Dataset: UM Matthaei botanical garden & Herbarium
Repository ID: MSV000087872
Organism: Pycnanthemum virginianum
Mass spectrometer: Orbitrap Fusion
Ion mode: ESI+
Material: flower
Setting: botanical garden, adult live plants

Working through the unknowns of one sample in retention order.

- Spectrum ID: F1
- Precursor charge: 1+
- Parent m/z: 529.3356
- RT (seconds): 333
529.336 Th, 100 [precursor]
281.191 Th, 20 [C20H25O+]
239.144 Th, 15 [C17H19O+]
127.039 Th, 3 [C6H7O3+]
85.029 Th, 2 [C4H5O2+]
349.272 Th, 2
308.002 Th, 2
192.852 Th, 2
153.194 Th, 2
$$$$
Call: Tentative composition C28H49O9+. A better scan would help confirm this.

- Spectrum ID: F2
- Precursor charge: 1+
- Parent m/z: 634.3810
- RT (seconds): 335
116.107 Th, 100 [C6H14NO+]
634.381 Th, 70 [precursor]
386.327 Th, 50 [C22H44NO4+]
60.045 Th, 31 [C2H6NO+]
296.258 Th, 20
368.316 Th, 18 [C22H42NO3+]
314.268 Th, 16
278.248 Th, 11 [C18H32NO+]
590.389 Th, 9 [C30H56NO10+ (loss of CO2)]
127.039 Th, 9 [C6H7O3+]
85.029 Th, 6 [C4H5O2+]
350.306 Th, 6 [C22H40NO2+]
334.963 Th, 5
82.941 Th, 4
562.321 Th, 4
202.243 Th, 3
119.086 Th, 3
135.116 Th, 3
109.029 Th, 3
81.016 Th, 3
$$$$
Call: Tentative composition C31H56NO12+. Another ion of the same compound would help confirm this.

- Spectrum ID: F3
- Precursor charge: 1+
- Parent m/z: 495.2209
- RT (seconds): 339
495.221 Th, 100 [precursor]
345.116 Th, 14 [C13H22NaO9+]
343.100 Th, 12 [C13H20NaO9+]
297.040 Th, 3
333.087 Th, 3
151.112 Th, 1 [C10H15O+]
327.103 Th, 1
427.939 Th, 1
350.435 Th, 1
345.918 Th, 1
92.073 Th, 1
55.919 Th, 1
$$$$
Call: Tentative composition C23H36NaO10+. A better scan would help confirm this.

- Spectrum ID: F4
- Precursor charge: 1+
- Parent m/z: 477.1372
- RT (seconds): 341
477.138 Th, 100 [precursor]
301.071 Th, 97 [C16H13O6+]
433.147 Th, 49 [C20H26NaO9+ (loss of CO2)]
355.100 Th, 33 [C14H20NaO9+]
311.110 Th, 19 [C13H20NaO7+]
391.138 Th, 9 [C18H24NaO8+ (loss of C3H2O3)]
229.083 Th, 8 [C12H14NaO3+]
271.042 Th, 8 [C9H12NaO8+]
227.052 Th, 3
269.100 Th, 3
$$$$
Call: Likely formula C21H26O11 ([M+Na]+, ion C21H26NaO11+).
Ranked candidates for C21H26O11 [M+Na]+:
  CC(=CCOC(=O)c1ccccc1)COC1OC(COC(=O)CC(=O)O)C(O)C(O)C1O (in silico) 14%
  something else 86%

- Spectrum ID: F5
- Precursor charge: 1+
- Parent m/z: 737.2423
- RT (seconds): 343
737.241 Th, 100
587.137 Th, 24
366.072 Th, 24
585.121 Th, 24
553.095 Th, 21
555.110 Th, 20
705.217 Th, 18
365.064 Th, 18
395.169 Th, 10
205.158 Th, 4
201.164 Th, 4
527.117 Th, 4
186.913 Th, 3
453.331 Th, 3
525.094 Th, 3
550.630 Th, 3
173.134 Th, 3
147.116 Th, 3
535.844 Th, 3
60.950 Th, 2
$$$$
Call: Neutral losses: CH4O to 705.217.

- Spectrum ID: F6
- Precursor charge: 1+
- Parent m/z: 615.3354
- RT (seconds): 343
615.335 Th, 100 [precursor]
289.053 Th, 41 [C9H14NaO9+]
571.348 Th, 22
367.282 Th, 12 [C20H40NaO4+]
245.062 Th, 11 [C8H14NaO7+]
597.327 Th, 11 [C29H50NaO11+ (loss of H2O)]
349.272 Th, 11 [C20H38NaO3+]
335.001 Th, 6
334.967 Th, 6
335.034 Th, 5
553.336 Th, 4 [C28H50NaO9+ (loss of CH2O3)]
531.832 Th, 4
120.116 Th, 4
117.026 Th, 4
50.964 Th, 3
50.967 Th, 3
$$$$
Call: Likely formula C29H52O12 ([M+Na]+, ion C29H52NaO12+).

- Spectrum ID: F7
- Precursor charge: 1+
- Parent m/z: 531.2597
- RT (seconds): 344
283.206 Th, 100 [C20H27O+]
127.039 Th, 57 [C6H7O3+]
189.128 Th, 56 [C13H17O+]
85.029 Th, 45 [C4H5O2+]
177.088 Th, 42
241.159 Th, 28 [C17H21O+]
145.050 Th, 26 [C6H9O4+]
213.128 Th, 24 [C15H17O+]
223.131 Th, 22
207.099 Th, 22
175.111 Th, 17 [C12H15O+]
231.050 Th, 16 [C9H11O7+]
105.019 Th, 16 [C3H5O4+]
109.029 Th, 16 [C6H5O2+]
193.120 Th, 14
531.255 Th, 12 [precursor]
281.190 Th, 11 [C20H25O+]
189.040 Th, 11 [C7H9O6+]
159.029 Th, 10 [C6H7O5+]
97.029 Th, 10 [C5H5O2+]
253.140 Th, 10
147.081 Th, 10 [C10H11O+]
147.029 Th, 9 [C5H7O5+]
149.096 Th, 9 [C10H13O+]
99.044 Th, 9 [C5H7O2+]
231.139 Th, 9 [C15H19O2+]
239.143 Th, 9 [C17H19O+]
437.180 Th, 8
187.112 Th, 8 [C13H15O+]
199.111 Th, 8 [C14H15O+]
163.112 Th, 7 [C11H15O+]
69.034 Th, 7 [C4H5O+]
109.102 Th, 7 [C8H13+]
401.159 Th, 7 [C22H25O7+]
419.170 Th, 6 [C22H27O8+]
81.034 Th, 6 [C5H5O+]
$$$$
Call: Tentative composition C29H39O9+. A better scan would help confirm this.

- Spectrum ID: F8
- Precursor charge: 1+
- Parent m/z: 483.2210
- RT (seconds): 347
483.220 Th, 100 [precursor]
263.128 Th, 16 [C15H19O4+]
205.159 Th, 8 [C14H21O+]
465.301 Th, 6
217.122 Th, 6 [C14H17O2+]
173.132 Th, 4 [C13H17+]
133.101 Th, 4 [C10H13+]
235.170 Th, 4 [C15H23O2+]
217.159 Th, 4 [C15H21O+]
159.117 Th, 4 [C12H15+]
447.290 Th, 4
189.127 Th, 3 [C13H17O+]
419.130 Th, 3
145.101 Th, 3 [C11H13+]
189.163 Th, 3 [C14H21+]
201.163 Th, 3 [C15H21+]
95.086 Th, 3 [C7H11+]
187.150 Th, 3
123.117 Th, 3 [C9H15+]
175.149 Th, 3 [C13H19+]
93.070 Th, 3 [C7H9+]
107.086 Th, 3 [C8H11+]
231.140 Th, 2
201.127 Th, 2 [C14H17O+]
213.164 Th, 2 [C16H21+]
437.308 Th, 2
197.132 Th, 2 [C15H17+]
109.101 Th, 2 [C8H13+]
219.077 Th, 2
119.086 Th, 2 [C9H11+]
199.148 Th, 2 [C15H19+]
276.264 Th, 2
$$$$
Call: Likely formula C22H36O10 ([M+Na]+, ion C22H36NaO10+). Another ion of the same compound would help confirm this.
